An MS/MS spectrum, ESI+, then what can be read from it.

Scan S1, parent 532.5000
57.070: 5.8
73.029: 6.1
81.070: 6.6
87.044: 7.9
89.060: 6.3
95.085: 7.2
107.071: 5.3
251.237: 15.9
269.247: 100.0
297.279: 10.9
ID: Low-mass fragments fit 107.071 C4H11O3+, 95.085 C7H11+, 89.060 C4H9O2+, 87.044 C4H7O2+, 81.070 C6H9+, 73.029 C3H5O2+, 57.070 C4H9+. Eluted at 6.7 min.

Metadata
Species: Homo sapiens
MS platform: Q Exactive
Preparation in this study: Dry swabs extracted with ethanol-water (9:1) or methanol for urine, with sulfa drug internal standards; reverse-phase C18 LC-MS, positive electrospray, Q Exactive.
Sample metadata: extract: ethanol-water (9:1); material: anal region; method: C18 positive ESI, Q Exactive; clinical group: healthy
Project: Amerindians UrbanizationGradient
